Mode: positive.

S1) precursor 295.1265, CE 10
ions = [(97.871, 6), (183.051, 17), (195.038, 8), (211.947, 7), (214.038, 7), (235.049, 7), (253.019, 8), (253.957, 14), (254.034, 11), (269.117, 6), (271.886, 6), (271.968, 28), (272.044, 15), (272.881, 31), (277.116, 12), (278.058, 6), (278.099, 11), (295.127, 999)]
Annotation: Mass differences fit NH3 to 278.099, H2O to 277.116.

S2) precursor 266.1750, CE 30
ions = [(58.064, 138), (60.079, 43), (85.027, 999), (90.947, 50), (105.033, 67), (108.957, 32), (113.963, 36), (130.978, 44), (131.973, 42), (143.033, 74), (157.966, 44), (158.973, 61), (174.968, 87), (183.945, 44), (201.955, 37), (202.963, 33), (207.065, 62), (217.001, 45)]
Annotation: Ion formula probably C15H24NO3+.

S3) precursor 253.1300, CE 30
ions = [(70.065, 733, "C4H8N+"), (96.081, 240, "C6H10N+"), (120.081, 312, "C8H10N+"), (122.097, 915, "C8H12N+"), (147.092, 213, "C9H11N2+"), (150.092, 249, "C9H12NO+"), (164.119, 202, "C9H14N3+ loss of C2H3NO3"), (165.103, 470, "C9H13N2O+ loss of C2H4N2O2"), (166.087, 999, "C9H12NO2+ loss of C2H5N3O"), (181.145, 234, "C9H17N4+ loss of C2O3"), (186.022, 788), (191.082, 245, "C10H11N2O2+ loss of CH6N2O"), (193.097, 207, "C10H13N2O2+ loss of CH4N2O"), (194.082, 164, "C10H12NO3+ loss of CH5N3"), (208.109, 235, "C10H14N3O2+ loss of CH3NO"), (210.952, 171), (236.104, 245, "C11H14N3O3+ loss of NH3"), (253.130, 281, "precursor")]
Annotation: Ion C11H17N4O3+, likely [M+H]+ of C11H16N4O3; structure open. Estimated probability 0.71.

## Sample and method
Species named by the depositors: Homo sapiens
Dataset: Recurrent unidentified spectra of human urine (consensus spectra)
